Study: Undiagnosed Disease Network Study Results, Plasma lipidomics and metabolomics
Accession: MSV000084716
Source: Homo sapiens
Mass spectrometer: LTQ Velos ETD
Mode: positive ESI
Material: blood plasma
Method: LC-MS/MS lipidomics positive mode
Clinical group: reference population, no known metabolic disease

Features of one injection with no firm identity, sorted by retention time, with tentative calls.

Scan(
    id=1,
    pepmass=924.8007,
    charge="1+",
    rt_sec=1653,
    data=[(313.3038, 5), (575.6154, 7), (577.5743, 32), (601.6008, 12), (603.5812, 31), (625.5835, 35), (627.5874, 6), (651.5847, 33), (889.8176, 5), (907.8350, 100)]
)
Composition C59H106NO6+; not identified further. This scan alone may not settle the call.

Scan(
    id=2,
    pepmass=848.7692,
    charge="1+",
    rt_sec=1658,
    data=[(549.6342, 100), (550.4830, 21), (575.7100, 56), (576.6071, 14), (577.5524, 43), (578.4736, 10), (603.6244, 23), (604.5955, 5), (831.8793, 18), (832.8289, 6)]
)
Ion formula probably C53H102NO6+.

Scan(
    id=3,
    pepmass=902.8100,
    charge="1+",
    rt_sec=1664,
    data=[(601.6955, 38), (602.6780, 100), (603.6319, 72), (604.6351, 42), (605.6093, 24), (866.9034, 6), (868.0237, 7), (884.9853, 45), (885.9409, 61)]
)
Ion formula probably C57H106NO6+. The selected precursor is its M+2 isotope peak.

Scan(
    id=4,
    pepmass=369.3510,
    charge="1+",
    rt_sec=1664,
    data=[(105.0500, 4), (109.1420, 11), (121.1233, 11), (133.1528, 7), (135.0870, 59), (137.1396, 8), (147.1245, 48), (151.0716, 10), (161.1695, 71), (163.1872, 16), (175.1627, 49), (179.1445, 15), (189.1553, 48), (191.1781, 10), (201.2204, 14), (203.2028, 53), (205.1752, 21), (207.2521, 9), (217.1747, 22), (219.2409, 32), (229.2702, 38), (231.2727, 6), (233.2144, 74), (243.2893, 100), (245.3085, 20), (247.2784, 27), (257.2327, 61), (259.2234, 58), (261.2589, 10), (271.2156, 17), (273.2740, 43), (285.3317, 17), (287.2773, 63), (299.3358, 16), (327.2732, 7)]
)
Ion formula probably C27H45+. This scan alone may not settle the call. Much of the strong signal is not assigned to this ion.

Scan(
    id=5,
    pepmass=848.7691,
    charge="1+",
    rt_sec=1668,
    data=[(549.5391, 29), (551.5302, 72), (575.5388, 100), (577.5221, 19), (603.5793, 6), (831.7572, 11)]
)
Ion formula probably C53H102NO6+. Estimated probability 0.65.
Peak assignments: m/z 575.5388 C38H71O3+ | m/z 577.5221 C37H69O4+

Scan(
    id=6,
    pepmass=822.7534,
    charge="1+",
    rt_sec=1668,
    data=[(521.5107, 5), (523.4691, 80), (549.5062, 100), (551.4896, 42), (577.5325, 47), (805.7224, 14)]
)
Ion formula probably C51H100NO6+.

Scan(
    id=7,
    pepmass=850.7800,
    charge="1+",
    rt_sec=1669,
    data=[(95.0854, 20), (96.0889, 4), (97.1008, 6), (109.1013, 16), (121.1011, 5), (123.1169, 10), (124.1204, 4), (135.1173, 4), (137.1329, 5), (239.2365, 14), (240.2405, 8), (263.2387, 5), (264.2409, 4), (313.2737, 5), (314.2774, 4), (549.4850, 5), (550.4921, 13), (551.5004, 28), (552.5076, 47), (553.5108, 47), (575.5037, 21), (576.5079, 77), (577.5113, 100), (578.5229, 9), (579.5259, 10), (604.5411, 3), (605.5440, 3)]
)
Composition C53H102NO6+; not identified further. The selected precursor is its M+2 isotope peak.

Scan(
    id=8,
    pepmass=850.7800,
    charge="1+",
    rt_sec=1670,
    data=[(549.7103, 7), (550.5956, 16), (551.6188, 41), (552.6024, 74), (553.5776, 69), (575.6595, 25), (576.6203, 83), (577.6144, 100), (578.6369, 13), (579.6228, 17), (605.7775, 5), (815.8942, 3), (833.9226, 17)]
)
Ion formula probably C53H102NO6+. The selected precursor is its M+2 isotope peak. Estimated probability 0.59.

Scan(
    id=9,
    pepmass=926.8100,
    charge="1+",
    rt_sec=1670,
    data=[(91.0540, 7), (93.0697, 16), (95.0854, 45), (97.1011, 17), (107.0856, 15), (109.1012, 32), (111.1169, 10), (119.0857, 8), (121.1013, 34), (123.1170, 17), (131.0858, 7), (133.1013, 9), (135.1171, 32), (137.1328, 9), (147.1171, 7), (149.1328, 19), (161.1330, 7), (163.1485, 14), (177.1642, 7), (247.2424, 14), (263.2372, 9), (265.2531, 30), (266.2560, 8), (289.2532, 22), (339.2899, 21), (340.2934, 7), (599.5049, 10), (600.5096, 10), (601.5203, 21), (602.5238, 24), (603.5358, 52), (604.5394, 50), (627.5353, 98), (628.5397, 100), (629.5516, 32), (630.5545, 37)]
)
Composition C59H108NO6+; not identified further. Class: Glycerolipids. Estimated probability 0.93.
Peak assignments: m/z 91.0540 C7H7+ | m/z 93.0697 C7H9+ | m/z 95.0854 C7H11+ | m/z 97.1011 C7H13+ | m/z 107.0856 C8H11+ | m/z 109.1012 C8H13+ | m/z 111.1169 C8H15+ | m/z 119.0857 C9H11+ | m/z 121.1013 C9H13+ | m/z 123.1170 C9H15+ | m/z 131.0858 C10H11+ | m/z 133.1013 C10H13+ | m/z 135.1171 C10H15+ | m/z 137.1328 C10H17+ | m/z 147.1171 C11H15+ | m/z 149.1328 C11H17+ | m/z 161.1330 C12H17+ | m/z 163.1485 C12H19+ | m/z 177.1642 C13H21+ | m/z 247.2424 C18H31+ | m/z 263.2372 C18H31O+ | m/z 265.2531 C18H33O+ | m/z 289.2532 C20H33O+ | m/z 339.2899 C21H39O3+ | m/z 599.5049 C39H67O4+ | m/z 601.5203 C39H69O4+ | m/z 603.5358 C39H71O4+ | m/z 627.5353 C41H71O4+ | m/z 629.5516 C41H73O4+

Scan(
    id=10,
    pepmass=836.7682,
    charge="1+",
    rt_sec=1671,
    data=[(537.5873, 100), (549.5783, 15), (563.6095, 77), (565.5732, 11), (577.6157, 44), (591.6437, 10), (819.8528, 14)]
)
Composition C52H102NO6+; not identified further. Class: Glycerolipids. This scan alone may not settle the call. Estimated probability 0.98.
Peak assignments: m/z 591.6437 C41H83O+

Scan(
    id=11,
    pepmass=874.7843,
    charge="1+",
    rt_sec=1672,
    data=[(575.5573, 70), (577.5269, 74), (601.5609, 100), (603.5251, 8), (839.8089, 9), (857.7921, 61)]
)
Ion formula probably C55H104NO6+.

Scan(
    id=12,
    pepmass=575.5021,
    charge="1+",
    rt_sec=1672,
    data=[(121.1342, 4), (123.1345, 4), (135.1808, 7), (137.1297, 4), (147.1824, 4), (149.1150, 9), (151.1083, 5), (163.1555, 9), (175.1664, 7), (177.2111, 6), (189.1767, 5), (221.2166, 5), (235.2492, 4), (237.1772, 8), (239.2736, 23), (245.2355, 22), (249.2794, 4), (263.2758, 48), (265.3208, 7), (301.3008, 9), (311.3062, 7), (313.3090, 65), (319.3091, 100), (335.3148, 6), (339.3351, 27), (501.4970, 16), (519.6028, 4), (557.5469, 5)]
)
Composition C37H67O4+; not identified further. This scan alone may not settle the call.

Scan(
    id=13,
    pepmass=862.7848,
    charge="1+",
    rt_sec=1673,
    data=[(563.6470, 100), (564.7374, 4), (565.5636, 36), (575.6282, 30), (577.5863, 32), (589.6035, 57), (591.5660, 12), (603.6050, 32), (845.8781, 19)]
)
Ion formula probably C54H104NO6+.

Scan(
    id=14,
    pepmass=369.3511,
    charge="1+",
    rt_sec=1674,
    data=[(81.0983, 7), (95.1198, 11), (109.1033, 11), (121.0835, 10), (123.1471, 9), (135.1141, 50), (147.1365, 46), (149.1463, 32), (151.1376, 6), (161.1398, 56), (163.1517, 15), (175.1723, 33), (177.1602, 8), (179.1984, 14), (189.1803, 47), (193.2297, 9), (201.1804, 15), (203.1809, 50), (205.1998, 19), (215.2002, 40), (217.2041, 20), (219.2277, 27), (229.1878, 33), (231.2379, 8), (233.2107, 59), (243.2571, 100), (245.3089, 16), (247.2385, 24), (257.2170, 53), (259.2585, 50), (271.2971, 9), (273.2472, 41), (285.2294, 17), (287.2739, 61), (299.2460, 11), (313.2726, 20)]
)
Ion formula probably C27H45+. This scan alone may not settle the call. Much of the strong signal is not assigned to this ion.

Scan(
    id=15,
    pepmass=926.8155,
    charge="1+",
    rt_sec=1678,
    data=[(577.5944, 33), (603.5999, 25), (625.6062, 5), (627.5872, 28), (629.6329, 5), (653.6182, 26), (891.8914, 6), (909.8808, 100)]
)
Ion formula probably C59H108NO6+. This scan alone may not settle the call.

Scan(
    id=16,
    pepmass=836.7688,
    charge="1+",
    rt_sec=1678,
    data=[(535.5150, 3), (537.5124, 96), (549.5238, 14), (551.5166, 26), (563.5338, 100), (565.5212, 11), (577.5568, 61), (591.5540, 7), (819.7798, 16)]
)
Composition C52H102NO6+; not identified further. This scan alone may not settle the call. Estimated probability 0.96.
Peak assignments: m/z 549.5238 C36H69O3+ | m/z 565.5212 C36H69O4+ | m/z 577.5568 C38H73O3+
